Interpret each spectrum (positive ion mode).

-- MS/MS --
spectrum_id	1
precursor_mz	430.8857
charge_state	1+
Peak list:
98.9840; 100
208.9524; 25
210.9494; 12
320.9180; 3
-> Reads as inorganic or metal-containing ion. Retention 4521 s.

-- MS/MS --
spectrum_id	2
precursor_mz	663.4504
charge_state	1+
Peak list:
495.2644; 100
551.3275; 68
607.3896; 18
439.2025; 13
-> Likely Tris(2,4-di-tert-butylphenyl)phosphate, CC(C)(C)c1ccc(OP(=O)(Oc2ccc(C(C)(C)C)cc2C(C)(C)C)Oc2ccc(C(C)(C)C)cc2C(C)(C)C)c(C(C)(C)C)c1 (C42H63O4P, [M+H]+). Likely class: Organic phosphoric acids and derivatives. Retention 4525 s.
Possible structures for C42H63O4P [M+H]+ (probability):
- Tris(2,4-di-tert-butylphenyl)phosphate, CC(C)(C)c1ccc(OP(=O)(Oc2ccc(C(C)(C)C)cc2C(C)(C)C)Oc2ccc(C(C)(C)C)cc2C(C)(C)C)c(C(C)(C)C)c1 0.80
- tris(3,5-ditert-butylphenyl) phosphate, CC(C)(C)c1cc(OP(=O)(Oc2cc(C(C)(C)C)cc(C(C)(C)C)c2)Oc2cc(C(C)(C)C)cc(C(C)(C)C)c2)cc(C(C)(C)C)c1 0.04
- none of these 0.16
Fragment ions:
- 607.3896 C38H56O4P+ loss of C4H8
- 551.3275 C34H48O4P+
- 495.2644 C30H40O4P+
- 439.2025 C26H32O4P+

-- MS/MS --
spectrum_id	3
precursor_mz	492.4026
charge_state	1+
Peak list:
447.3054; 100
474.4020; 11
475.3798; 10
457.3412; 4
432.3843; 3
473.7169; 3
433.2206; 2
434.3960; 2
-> Best ion formula, uncertain: C30H54NO4+. A better scan would help confirm this. Much of the strong signal is not assigned to this ion. Retention 4527 s.

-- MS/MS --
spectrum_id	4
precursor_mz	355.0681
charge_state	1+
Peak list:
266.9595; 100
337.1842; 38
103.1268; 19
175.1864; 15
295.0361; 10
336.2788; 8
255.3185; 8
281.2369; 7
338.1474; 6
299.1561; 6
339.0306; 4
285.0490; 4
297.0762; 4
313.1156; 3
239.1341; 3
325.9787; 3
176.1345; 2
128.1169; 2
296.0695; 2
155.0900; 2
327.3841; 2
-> Reads as siloxane background ion. A better scan would help confirm this. Retention 4528 s.

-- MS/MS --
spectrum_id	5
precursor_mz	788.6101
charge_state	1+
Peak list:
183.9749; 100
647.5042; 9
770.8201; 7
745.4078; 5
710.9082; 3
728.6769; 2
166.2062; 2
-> Best ion formula, uncertain: C44H87NO8P+. A better scan would help confirm this. Much of the strong signal is not assigned to this ion. Retention 4532 s.

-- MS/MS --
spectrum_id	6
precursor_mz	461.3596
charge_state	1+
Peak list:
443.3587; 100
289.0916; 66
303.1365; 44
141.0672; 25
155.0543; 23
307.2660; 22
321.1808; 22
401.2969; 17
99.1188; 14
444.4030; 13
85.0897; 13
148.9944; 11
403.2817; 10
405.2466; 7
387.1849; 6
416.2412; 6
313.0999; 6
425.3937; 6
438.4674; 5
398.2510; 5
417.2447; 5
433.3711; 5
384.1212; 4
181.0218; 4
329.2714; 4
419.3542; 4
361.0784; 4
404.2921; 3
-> Best ion formula, uncertain: C29H49O4+. Much of the strong signal is not assigned to this ion. Retention 4533 s.

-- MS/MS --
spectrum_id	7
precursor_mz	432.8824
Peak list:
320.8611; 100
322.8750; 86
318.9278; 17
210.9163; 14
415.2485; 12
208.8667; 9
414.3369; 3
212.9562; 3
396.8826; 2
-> Reads as inorganic or metal-containing ion. A better scan would help confirm this. Retention 4535 s.

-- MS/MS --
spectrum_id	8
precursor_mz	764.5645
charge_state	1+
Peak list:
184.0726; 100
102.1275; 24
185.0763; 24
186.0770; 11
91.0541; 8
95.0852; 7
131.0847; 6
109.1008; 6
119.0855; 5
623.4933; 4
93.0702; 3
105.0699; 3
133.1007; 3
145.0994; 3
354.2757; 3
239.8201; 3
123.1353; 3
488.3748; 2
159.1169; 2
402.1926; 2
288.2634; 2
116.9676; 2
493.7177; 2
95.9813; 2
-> By mass alone: 131.0847 C10H11+, 119.0855 C9H11+, 109.1008 C8H13+, 102.1275 C6H16N+, 95.0852 C7H11+, 91.0541 C7H7+. Formula: undetermined. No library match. Retention 4536 s.

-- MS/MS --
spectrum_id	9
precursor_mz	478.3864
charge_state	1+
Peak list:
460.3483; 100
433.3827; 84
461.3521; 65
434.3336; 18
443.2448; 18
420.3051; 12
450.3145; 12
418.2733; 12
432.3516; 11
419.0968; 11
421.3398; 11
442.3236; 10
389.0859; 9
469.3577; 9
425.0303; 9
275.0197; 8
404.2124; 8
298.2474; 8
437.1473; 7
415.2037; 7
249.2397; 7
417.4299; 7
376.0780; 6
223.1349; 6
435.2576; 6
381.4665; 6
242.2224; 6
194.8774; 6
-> Best ion formula, uncertain: C29H52NO4+. A better scan would help confirm this. Much of the strong signal is not assigned to this ion. Retention 4543 s.

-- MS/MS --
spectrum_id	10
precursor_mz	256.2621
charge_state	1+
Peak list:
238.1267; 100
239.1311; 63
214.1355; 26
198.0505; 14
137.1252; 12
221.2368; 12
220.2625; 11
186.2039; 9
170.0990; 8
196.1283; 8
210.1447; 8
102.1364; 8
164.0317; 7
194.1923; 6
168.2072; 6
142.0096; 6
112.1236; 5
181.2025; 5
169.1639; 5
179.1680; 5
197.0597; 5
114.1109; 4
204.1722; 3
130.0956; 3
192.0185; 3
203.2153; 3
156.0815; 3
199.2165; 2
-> Best ion formula, uncertain: C16H34NO+. A better scan would help confirm this. Much of the strong signal is not assigned to this ion. Retention 4545 s.

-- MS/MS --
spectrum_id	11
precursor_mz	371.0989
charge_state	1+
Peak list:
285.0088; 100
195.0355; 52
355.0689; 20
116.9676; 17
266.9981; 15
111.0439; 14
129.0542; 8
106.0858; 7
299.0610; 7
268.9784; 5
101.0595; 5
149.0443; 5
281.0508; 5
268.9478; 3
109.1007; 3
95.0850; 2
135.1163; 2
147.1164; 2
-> Reads as siloxane background ion. Retention 4550 s.

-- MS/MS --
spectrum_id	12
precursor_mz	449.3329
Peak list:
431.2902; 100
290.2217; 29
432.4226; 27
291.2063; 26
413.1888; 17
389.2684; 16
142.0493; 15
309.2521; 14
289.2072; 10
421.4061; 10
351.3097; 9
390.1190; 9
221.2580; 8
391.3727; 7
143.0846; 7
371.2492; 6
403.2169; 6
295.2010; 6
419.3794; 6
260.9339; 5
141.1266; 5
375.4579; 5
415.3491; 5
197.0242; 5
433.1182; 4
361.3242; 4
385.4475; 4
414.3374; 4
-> By mass alone: 143.0846 C11H11+, 142.0493 C6H8NO3+. Formula: undetermined. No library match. Retention 4561 s.

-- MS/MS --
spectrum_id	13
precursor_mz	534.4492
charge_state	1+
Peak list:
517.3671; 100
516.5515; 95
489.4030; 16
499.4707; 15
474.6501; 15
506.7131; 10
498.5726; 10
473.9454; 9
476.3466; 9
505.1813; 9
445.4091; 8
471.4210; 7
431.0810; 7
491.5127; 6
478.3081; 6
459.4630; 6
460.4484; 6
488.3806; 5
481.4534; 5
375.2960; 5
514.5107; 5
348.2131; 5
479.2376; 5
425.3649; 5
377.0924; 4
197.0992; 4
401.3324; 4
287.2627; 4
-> Best ion formula, uncertain: C33H60NO4+. A better scan would help confirm this. Much of the strong signal is not assigned to this ion. Retention 4564 s.

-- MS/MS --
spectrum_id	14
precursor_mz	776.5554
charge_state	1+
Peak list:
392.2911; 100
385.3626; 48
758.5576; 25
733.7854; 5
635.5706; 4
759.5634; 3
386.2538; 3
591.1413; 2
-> Best ion formula, uncertain: C45H79NO7P+. Retention 4565 s.
Fragment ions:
- 392.2911 C20H43NO4P+

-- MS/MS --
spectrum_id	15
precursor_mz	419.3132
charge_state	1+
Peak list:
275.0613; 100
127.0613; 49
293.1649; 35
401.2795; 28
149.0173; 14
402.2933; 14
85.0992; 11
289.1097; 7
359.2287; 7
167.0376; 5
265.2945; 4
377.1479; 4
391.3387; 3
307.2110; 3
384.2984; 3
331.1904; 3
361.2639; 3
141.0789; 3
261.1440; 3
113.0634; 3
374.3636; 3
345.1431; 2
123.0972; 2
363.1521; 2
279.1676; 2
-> Composition C26H43O4+; not identified further. A better scan would help confirm this. Much of the strong signal is not assigned to this ion. Retention 4568 s.

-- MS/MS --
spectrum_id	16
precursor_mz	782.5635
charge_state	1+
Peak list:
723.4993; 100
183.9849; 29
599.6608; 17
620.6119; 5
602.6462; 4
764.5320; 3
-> Best ion formula, uncertain: C42H82NNaO8P+. Retention 4569 s.

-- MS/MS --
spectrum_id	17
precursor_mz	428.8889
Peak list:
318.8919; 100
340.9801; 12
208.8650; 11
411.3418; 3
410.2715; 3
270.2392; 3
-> Composition C9H16Cl6O4P+; not identified further. A better scan would help confirm this. Retention 4572 s.

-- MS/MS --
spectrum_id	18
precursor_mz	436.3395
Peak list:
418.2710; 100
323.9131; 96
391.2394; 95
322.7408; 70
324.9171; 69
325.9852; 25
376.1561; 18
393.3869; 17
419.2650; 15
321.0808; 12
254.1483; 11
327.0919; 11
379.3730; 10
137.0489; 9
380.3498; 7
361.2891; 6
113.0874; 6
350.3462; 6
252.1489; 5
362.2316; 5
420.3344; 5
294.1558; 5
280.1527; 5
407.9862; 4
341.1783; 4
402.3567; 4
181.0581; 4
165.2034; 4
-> Best ion formula, uncertain: C26H46NO4+. Much of the strong signal is not assigned to this ion. Retention 4573 s.

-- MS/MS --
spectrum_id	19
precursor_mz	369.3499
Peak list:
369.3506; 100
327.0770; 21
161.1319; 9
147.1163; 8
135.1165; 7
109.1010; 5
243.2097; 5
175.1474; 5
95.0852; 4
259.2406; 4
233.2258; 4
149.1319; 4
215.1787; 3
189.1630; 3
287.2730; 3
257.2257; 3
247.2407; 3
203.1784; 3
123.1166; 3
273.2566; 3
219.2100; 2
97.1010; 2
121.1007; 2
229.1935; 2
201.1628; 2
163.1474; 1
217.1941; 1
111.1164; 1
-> Composition C27H45+; not identified further. Likely class: Steroids and steroid derivatives. Retention 4579 s.
Fragment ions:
- 369.3506 C27H45+ precursor
- 287.2730 C21H35+ loss of C6H10
- 273.2566 C20H33+ loss of C7H12
- 259.2406 C19H31+
- 257.2257 C19H29+
- 247.2407 C18H31+
- 243.2097 C18H27+
- 233.2258 C17H29+
- 229.1935 C17H25+
- 219.2100 C16H27+
- 217.1941 C16H25+
- 215.1787 C16H23+
- 203.1784 C15H23+
- 201.1628 C15H21+
- 189.1630 C14H21+
- 175.1474 C13H19+
- 163.1474 C12H19+
- 161.1319 C12H17+
- 149.1319 C11H17+
- 147.1163 C11H15+
- 135.1165 C10H15+
- 123.1166 C9H15+
- 121.1007 C9H13+
- 111.1164 C8H15+
- 109.1010 C8H13+
- 97.1010 C7H13+
- 95.0852 C7H11+

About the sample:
Source: Mus musculus
MS platform: LTQ Orbitrap Velos
Study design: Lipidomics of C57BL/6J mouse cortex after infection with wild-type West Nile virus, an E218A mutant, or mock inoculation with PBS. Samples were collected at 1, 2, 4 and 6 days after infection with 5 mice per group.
Strain: C57BL/6J
Extract: MPLEx chloroform/methanol, lipid phase
Time: 6 days
Treatment: wild-type West Nile virus
Material: brain cortex
Method: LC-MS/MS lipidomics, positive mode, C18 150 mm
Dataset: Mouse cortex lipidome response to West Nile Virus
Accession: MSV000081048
